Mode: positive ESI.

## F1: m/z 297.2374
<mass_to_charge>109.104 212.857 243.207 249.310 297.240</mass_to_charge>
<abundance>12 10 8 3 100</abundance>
Ion formula probably C16H34NaO3+. This ion alone may not settle the call. Observed at 400 s.

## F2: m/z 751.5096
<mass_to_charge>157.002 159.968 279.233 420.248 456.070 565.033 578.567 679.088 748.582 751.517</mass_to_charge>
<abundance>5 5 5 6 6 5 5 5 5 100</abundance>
Ion formula probably C37H76NaO13+. This ion alone may not settle the call. Observed at 402 s.

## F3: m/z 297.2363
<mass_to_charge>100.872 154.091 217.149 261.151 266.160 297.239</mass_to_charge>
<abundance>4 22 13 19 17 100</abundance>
Ion formula probably C16H34NaO3+. This ion alone may not settle the call. Observed at 402 s.

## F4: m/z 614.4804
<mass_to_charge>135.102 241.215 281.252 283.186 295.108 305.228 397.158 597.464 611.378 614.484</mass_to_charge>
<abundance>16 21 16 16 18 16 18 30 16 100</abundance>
Ion formula probably C31H68NO10+. A better scan would help confirm this. Some main peaks are unassigned, so the spectrum may be mixed. Observed at 406 s.

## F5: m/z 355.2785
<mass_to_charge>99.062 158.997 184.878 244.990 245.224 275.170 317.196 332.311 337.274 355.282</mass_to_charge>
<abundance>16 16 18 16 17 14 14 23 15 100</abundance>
Ion formula probably C19H40NaO4+. This ion alone may not settle the call. Some main peaks are unassigned, so the spectrum may be mixed. Observed at 411 s.

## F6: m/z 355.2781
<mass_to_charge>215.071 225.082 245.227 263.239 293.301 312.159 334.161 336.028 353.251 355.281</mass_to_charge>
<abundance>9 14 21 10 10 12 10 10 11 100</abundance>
Ion formula probably C19H40NaO4+. This ion alone may not settle the call. Observed at 412 s.

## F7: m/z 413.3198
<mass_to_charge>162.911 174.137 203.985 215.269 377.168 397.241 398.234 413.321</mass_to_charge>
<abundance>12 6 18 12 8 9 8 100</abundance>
Ion formula probably C22H46NaO5+. This ion alone may not settle the call. Observed at 441 s.

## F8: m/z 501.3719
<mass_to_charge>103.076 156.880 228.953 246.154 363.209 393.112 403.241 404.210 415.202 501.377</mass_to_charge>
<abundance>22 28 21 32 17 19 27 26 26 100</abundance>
Ion formula probably C26H54NaO7+. This ion alone may not settle the call. Some main peaks are unassigned, so the spectrum may be mixed. Observed at 442 s.

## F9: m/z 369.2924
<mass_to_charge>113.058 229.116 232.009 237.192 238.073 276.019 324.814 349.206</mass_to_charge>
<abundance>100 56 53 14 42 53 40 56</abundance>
Ion formula probably C20H42NaO4+. This ion alone may not settle the call. Observed at 442 s.

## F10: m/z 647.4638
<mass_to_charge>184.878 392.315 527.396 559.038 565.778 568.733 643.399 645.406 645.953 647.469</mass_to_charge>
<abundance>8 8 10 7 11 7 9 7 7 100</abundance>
Ion formula probably C33H68NaO10+. This ion alone may not settle the call. Observed at 454 s.

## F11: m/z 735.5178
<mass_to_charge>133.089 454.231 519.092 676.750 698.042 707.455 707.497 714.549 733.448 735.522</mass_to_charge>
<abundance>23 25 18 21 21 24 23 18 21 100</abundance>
Ion formula probably C37H76NaO12+. This ion alone may not settle the call. Some main peaks are unassigned, so the spectrum may be mixed. Observed at 454 s.

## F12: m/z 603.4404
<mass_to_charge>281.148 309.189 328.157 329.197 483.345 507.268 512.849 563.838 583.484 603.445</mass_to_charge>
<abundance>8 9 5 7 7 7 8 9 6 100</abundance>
Ion formula C31H64NaO9+; adduct and structure open. This ion alone may not settle the call. Observed at 455 s.

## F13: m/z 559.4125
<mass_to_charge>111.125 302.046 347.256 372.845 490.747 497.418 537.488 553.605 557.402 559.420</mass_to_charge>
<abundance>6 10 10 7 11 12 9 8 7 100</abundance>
Ion formula probably C29H60NaO8+. This ion alone may not settle the call. Observed at 457 s.

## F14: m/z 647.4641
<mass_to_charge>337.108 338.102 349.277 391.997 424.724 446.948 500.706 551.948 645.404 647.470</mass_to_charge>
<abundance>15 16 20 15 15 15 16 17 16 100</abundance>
Ion formula probably C33H68NaO10+. This ion alone may not settle the call. Observed at 457 s.

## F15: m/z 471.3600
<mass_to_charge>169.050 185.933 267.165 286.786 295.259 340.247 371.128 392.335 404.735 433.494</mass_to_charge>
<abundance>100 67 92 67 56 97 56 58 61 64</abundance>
Ion formula probably C25H52NaO6+. This ion alone may not settle the call. Observed at 460 s.

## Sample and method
Organism: Homo sapiens
Acquired on: maXis
Material: skin swab, upper back
Clinical group: healthy
Method: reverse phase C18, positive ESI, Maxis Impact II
Time: Week 4
Title: Lululemon clothes study
